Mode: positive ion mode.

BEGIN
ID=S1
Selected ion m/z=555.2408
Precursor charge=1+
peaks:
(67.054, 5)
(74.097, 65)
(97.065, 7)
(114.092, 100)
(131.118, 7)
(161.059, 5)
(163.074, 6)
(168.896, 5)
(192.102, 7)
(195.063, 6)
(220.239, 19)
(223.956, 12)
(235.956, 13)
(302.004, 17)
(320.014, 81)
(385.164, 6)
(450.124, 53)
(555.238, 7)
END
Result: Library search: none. No confident formula. Low-mass fragments fit 131.118 C6H15N2O+, 114.092 C6H12NO+, 97.065 C6H9O+, 74.097 C4H12N+. Retention time: 4.9 min.

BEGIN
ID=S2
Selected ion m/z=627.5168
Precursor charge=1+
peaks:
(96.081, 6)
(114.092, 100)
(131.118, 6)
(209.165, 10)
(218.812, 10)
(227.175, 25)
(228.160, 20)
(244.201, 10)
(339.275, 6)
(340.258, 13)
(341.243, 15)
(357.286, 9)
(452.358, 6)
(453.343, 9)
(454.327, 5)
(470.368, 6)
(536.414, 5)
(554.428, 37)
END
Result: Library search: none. No confident formula. Low-mass fragments fit 131.118 C6H15N2O+, 114.092 C6H12NO+, 96.081 C6H10N+. Retention time: 5.0 min.

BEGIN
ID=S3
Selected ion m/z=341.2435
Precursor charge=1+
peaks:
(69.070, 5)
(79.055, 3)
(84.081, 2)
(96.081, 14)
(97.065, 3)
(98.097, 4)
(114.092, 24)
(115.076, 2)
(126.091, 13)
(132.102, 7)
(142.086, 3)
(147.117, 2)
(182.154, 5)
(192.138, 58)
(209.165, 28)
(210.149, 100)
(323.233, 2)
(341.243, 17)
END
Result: C18H33N2O4+; most likely C18H32N2O4 as [M+H]+. No structure assigned. Estimated probability 0.75. Retention time: 5.0 min.
Assigned peaks: 69.070: C5H9+; 96.081: C6H10N+; 98.097: C6H12N+; 114.092: C6H12NO+; 126.091: C7H12NO+; 132.102: C6H14NO2+; 182.154: C11H20NO+; 192.138: C12H18NO+; 209.165: C12H21N2O+; 210.149: C12H20NO2+; 341.243: precursor

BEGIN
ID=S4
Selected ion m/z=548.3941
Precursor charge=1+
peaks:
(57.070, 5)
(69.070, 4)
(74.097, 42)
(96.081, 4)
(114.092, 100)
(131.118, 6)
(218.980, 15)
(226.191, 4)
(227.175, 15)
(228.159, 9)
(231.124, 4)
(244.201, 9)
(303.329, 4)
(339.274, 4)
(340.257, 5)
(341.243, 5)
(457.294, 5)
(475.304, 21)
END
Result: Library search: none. No confident formula. Low-mass fragments fit 131.118 C6H15N2O+, 114.092 C6H12NO+, 74.097 C4H12N+. Retention time: 4.9 min.

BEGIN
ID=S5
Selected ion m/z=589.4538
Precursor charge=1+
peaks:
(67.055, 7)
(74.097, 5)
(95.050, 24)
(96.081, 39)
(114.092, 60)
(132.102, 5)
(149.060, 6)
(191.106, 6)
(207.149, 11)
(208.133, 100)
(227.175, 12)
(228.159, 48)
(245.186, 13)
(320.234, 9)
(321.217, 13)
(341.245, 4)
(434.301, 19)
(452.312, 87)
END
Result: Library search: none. No confident formula. Low-mass fragments fit 132.102 C6H14NO2+, 114.092 C6H12NO+, 96.081 C6H10N+, 95.050 C6H7O+, 67.055 C5H7+. Retention time: 5.1 min.

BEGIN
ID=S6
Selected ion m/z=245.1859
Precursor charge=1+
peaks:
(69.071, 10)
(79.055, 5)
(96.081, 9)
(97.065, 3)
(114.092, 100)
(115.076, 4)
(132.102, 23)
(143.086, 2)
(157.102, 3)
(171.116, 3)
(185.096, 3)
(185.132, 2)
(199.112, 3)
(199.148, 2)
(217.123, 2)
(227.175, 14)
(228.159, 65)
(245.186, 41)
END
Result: [M+H]+ of C12H24N2O3; a weak lead is N-(6-aminohexanoyl)-6-aminohexanoic acid, NCCCCCC(=O)NCCCCCC(=O)O or something close to it. Likely class: Fatty Acyls. Estimated probability 0.52. Retention time: 5.0 min.
Assigned peaks: 69.071: C5H9+; 79.055: C6H7+; 96.081: C6H10N+; 114.092: C6H12NO+; 132.102: C6H14NO2+; 227.175: C12H23N2O2+ (H2O lost); 228.159: C12H22NO3+ (NH3 lost); 245.186: precursor
Candidates for C12H24N2O3 [M+H]+, with the chance of each: N-(6-aminohexanoyl)-6-aminohexanoic acid, NCCCCCC(=O)NCCCCCC(=O)O, p=43%; other, p=57%

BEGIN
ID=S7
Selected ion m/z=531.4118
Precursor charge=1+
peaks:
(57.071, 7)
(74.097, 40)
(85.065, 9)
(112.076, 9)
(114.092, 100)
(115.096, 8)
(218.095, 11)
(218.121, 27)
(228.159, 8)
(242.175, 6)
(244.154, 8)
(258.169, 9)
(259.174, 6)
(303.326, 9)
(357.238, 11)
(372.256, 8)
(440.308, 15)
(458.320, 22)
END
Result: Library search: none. No confident formula. Low-mass fragments fit 114.092 C6H12NO+, 112.076 C6H10NO+, 85.065 C5H9O+, 74.097 C4H12N+, 57.071 C4H9+. Retention time: 4.9 min.

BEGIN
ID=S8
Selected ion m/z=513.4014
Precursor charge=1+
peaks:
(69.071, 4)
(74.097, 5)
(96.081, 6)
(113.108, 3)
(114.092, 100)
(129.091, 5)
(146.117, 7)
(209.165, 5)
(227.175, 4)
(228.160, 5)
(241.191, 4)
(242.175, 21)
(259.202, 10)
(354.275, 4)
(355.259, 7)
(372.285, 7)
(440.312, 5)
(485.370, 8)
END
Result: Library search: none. Tentative formulas, best first: C27H53N4O5+ (score 0.17, explains 83%). Low-mass fragments fit 146.117 C7H16NO2+, 129.091 C7H13O2+, 114.092 C6H12NO+, 96.081 C6H10N+. Retention time: 5.0 min.

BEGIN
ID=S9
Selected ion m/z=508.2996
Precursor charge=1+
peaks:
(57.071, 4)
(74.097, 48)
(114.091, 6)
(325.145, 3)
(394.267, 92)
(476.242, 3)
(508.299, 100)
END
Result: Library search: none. No confident formula. Low-mass fragments fit 114.091 C6H12NO+, 74.097 C4H12N+. Retention time: 4.9 min.

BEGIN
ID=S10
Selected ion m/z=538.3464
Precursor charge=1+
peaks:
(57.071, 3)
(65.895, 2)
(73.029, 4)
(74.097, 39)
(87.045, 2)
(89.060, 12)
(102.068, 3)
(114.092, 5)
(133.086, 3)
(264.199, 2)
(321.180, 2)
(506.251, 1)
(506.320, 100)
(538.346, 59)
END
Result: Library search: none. No confident formula. Low-mass fragments fit 89.060 C4H9O2+, 74.097 C4H12N+. Retention time: 5.1 min.

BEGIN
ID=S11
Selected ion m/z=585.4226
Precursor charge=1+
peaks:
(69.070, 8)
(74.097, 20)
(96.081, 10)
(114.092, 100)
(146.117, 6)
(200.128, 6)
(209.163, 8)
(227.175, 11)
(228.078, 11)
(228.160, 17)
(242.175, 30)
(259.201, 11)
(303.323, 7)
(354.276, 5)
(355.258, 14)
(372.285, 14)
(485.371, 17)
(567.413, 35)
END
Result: [M+H]+ of C30H56N4O7; a weak lead is COC(=O)CCCCCNC(=O)CCCCCNC(=O)CCCCCNC(=O)CCCCCNC(=O)OC(C)(C)C or something close to it. Estimated probability 0.50. Retention time: 5.1 min.
Assigned peaks: 69.070: C5H9+; 74.097: C4H12N+; 96.081: C6H10N+; 114.092: C6H12NO+; 146.117: C7H16NO2+; 200.128: C10H18NO3+; 228.078: C12H10N3O2+; 228.160: C12H22NO3+; 354.276: C19H36N3O3+; 485.371: C25H49N4O5+; 567.413: C30H55N4O6+ (H2O lost)
Candidates for C30H56N4O7 [M+H]+, with the chance of each: COC(=O)CCCCCNC(=O)CCCCCNC(=O)CCCCCNC(=O)CCCCCNC(=O)OC(C)(C)C, p=27%; other, p=73%

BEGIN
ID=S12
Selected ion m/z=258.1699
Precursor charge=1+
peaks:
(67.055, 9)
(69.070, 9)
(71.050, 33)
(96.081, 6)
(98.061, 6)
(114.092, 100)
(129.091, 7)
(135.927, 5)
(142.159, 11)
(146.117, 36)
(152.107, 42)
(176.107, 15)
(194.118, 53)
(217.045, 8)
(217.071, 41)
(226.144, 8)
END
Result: C13H24NO4+; most likely C13H23NO4 as [M+H]+. No structure assigned. Likely class: Fatty Acyls. Estimated probability 0.82. Retention time: 5.0 min.
Assigned peaks: 67.055: C5H7+; 69.070: C5H9+; 71.050: C4H7O+; 96.081: C6H10N+; 98.061: C5H8NO+; 114.092: C6H12NO+; 129.091: C7H13O2+; 142.159: C9H20N+; 146.117: C7H16NO2+; 152.107: C9H14NO+; 176.107: C11H14NO+ (C2H10O3 lost); 194.118: C11H16NO2+ (C2H8O2 lost); 226.144: C12H20NO3+ (CH4O lost)

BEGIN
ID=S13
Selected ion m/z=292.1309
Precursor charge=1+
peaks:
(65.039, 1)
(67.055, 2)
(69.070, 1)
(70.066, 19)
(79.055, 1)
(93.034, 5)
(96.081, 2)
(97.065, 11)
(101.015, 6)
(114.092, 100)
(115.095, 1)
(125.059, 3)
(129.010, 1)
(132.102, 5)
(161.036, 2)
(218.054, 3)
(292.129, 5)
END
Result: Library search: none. Tentative formulas, best first: C12H23NO5P+ (score 0.79, explains 88%). If right, neutral C12H22NO5P, [M+H]+. Assuming C12H23NO5P+: fragment formulas: 132.102 C6H14NO2+, 114.092 C6H12NO+, 97.065 C6H9O+, 93.034 C6H5O+, 70.066 C4H8N+. Retention time: 4.9 min.

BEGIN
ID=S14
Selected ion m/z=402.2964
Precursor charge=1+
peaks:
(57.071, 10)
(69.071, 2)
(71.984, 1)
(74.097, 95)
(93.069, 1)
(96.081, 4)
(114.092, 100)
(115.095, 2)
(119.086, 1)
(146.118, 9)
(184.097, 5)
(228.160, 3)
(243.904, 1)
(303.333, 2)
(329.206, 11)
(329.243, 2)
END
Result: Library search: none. Tentative formulas, best first: C20H40N3O5+ (score 0.34, explains 69%). Low-mass fragments fit 146.118 C7H16NO2+, 114.092 C6H12NO+, 74.097 C4H12N+. Retention time: 5.1 min.

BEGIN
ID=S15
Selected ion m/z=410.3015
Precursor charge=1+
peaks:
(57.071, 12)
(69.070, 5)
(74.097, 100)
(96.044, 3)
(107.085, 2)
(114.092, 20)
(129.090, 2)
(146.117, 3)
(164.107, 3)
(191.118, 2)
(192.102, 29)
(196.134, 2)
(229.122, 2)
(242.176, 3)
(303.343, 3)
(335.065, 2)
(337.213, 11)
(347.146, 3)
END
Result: Tentative composition C22H40N3O4+. Estimated probability 0.59. Retention time: 5.1 min.
Assigned peaks: 57.071: C4H9+; 69.070: C5H9+; 74.097: C4H12N+; 114.092: C6H12NO+; 192.102: C11H14NO2+; 337.213: C18H29N2O4+ (C4H11N lost)

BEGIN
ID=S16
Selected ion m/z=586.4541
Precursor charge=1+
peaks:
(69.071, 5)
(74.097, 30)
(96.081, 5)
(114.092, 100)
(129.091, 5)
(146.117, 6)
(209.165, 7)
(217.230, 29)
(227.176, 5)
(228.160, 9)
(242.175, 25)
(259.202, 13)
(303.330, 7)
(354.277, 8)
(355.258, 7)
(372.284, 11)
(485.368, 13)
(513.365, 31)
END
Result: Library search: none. No confident formula. Low-mass fragments fit 114.092 C6H12NO+, 96.081 C6H10N+, 74.097 C4H12N+. Retention time: 5.0 min.

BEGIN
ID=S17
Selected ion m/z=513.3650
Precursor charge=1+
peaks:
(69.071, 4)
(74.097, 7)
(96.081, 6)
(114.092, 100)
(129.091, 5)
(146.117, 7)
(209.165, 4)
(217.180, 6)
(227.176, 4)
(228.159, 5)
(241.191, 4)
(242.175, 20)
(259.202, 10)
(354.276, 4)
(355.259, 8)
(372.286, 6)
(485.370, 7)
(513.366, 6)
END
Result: C26H49N4O6+; most likely C26H48N4O6 as [M+H]+. No structure assigned. Estimated probability 0.87. Retention time: 5.0 min.
Assigned peaks: 69.071: C5H9+; 74.097: C4H12N+; 96.081: C6H10N+; 114.092: C6H12NO+; 129.091: C7H13O2+; 146.117: C7H16NO2+; 209.165: C12H21N2O+; 217.180: C12H25O3+; 228.159: C12H22NO3+; 242.175: C13H24NO3+; 259.202: C13H27N2O3+; 372.286: C19H38N3O4+; 485.370: C25H49N4O5+ (CO lost); 513.366: precursor
Candidates for C26H48N4O6 [M+H]+, with the chance of each: CC(=O)NCCCCCC(=O)NCCCCCC(=O)NCCCCCC(=O)NCCCCCC(=O)O, p=16%; COC(=O)CCCCCNC(=O)CCCCCNC(=O)CCCCCNC(=O)CCCCCNC=O (in silico), p=14%; other, p=70%

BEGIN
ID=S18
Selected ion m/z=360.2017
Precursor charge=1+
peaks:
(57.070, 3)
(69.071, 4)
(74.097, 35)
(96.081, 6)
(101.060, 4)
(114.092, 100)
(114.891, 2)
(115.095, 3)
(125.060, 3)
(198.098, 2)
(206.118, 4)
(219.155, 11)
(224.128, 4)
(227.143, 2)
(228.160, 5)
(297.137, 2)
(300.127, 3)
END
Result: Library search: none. Tentative formulas, best first: C17H30NO7+ (score 0.83, explains 66%). Low-mass fragments fit 114.092 C6H12NO+, 96.081 C6H10N+, 74.097 C4H12N+. Retention time: 4.9 min.

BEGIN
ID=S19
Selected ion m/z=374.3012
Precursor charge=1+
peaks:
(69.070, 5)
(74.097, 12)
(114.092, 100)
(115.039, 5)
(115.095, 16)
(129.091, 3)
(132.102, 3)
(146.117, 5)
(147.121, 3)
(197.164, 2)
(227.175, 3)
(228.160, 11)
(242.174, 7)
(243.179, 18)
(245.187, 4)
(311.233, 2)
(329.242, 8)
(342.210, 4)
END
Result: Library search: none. No confident formula. Low-mass fragments fit 114.092 C6H12NO+, 74.097 C4H12N+. Retention time: 5.0 min.

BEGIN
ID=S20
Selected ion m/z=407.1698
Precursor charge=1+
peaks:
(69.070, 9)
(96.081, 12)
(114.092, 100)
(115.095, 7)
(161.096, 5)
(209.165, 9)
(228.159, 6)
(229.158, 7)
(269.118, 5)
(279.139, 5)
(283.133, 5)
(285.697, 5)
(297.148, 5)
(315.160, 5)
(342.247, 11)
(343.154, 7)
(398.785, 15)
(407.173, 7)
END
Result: Tentative composition C21H27O8+. A better scan would help confirm this. Some main peaks are unassigned, so the spectrum may be mixed. Retention time: 5.0 min.

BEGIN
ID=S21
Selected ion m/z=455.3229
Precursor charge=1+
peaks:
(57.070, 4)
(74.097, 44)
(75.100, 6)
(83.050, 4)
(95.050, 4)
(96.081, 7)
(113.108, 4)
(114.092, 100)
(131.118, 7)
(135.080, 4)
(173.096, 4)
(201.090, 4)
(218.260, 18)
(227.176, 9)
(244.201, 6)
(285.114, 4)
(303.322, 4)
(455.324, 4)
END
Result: Tentative composition C23H43N4O5+. This ion alone may not settle the call. Estimated probability 0.75. Retention time: 5.1 min.
Assigned peaks: 74.097: C4H12N+; 95.050: C6H7O+; 96.081: C6H10N+; 114.092: C6H12NO+; 131.118: C6H15N2O+; 135.080: C9H11O+; 227.176: C12H23N2O2+; 455.324: precursor

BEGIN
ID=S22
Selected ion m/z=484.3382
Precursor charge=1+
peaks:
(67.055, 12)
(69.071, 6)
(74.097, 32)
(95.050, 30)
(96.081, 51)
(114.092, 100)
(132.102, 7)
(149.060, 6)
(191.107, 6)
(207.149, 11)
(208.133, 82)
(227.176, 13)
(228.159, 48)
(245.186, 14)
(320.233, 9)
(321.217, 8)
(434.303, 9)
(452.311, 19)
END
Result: C25H46N3O6+; most likely C25H45N3O6 as [M+H]+. No structure assigned. Estimated probability 0.85. Retention time: 5.1 min.
Assigned peaks: 67.055: C5H7+; 69.071: C5H9+; 74.097: C4H12N+; 95.050: C6H7O+; 96.081: C6H10N+; 114.092: C6H12NO+; 132.102: C6H14NO2+; 149.060: C9H9O2+; 191.107: C12H15O2+; 207.149: C12H19N2O+; 208.133: C12H18NO2+; 227.176: C12H23N2O2+; 228.159: C12H22NO3+; 245.186: C12H25N2O3+; 434.303: C24H40N3O4+ (CH6O2 lost)

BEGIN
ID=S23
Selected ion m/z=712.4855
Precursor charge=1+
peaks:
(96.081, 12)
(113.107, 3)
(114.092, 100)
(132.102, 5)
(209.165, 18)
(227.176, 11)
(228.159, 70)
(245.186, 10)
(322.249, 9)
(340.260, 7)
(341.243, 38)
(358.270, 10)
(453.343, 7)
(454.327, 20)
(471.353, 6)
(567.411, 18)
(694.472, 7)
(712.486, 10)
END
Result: [M+H]+ of C36H65N5O9, probably O=C(O)CCCCCNC(=O)CCCCCNC(=O)CCCCCNC(=O)CCCCCNC(=O)CCCCCNC(=O)CCCCC(=O)O. Estimated probability 0.71. Retention time: 4.9 min.
Assigned peaks: 96.081: C6H10N+; 114.092: C6H12NO+; 132.102: C6H14NO2+ from *NCCCCCC(=O)O; 209.165: C12H21N2O+; 227.176: C12H23N2O2+; 228.159: C12H22NO3+ from *CCCCCC(=O)NCCCCCC(=O)O; 245.186: C12H25N2O3+ from *NCCCCCC(=O)NCCCCCC(=O)O; 322.249: C18H32N3O2+; 340.260: C18H34N3O3+; 453.343: C23H49O8+; 567.411: C30H55N4O6+; 712.486: precursor
Candidates for C36H65N5O9 [M+H]+, with the chance of each: O=C(O)CCCCCNC(=O)CCCCCNC(=O)CCCCCNC(=O)CCCCCNC(=O)CCCCCNC(=O)CCCCC(=O)O, p=71%; other, p=29%

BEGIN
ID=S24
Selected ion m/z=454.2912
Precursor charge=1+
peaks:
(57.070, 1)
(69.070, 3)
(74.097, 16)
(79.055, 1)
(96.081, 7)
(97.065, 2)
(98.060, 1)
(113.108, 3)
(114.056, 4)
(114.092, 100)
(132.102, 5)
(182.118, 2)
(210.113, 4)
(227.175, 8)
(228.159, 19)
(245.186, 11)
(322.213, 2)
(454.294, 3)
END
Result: Tentative composition C23H40N3O6+. Estimated probability 0.78. Retention time: 4.9 min.
Assigned peaks: 74.097: C4H12N+; 96.081: C6H10N+; 114.056: C5H8NO2+; 114.092: C6H12NO+; 132.102: C6H14NO2+; 210.113: C11H16NO3+; 227.175: C12H23N2O2+; 228.159: C12H22NO3+; 454.294: precursor

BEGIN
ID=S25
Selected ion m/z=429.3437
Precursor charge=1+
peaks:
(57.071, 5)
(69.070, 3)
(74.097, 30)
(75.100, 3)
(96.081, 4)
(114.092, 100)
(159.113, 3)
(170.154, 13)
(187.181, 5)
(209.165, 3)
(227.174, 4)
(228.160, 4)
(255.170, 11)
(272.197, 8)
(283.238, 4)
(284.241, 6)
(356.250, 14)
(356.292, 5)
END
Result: Tentative composition C22H45N4O4+. This ion alone may not settle the call. Estimated probability 0.59. Retention time: 5.0 min.
Assigned peaks: 57.071: C4H9+; 74.097: C4H12N+; 114.092: C6H12NO+; 170.154: C10H20NO+; 187.181: C10H23N2O+; 255.170: C13H23N2O3+; 272.197: C13H26N3O3+; 283.238: C16H31N2O2+; 356.292: C19H38N3O3+ (C3H7NO lost)

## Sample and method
Source given for the study: environmental samples
Mass spectrometer: Q Exactive
This injection: method: LC-MS/MS positive mode, Q Exactive; material: seawater dissolved organic matter (PPL extract); time: start (T0); depth: 5m; setting: shipboard incubation experiment
Title: LC-MS/MS based (pos mode) non-targeted Metabolomics from PPL solid-extracted DOM from EXPORTS ReRun
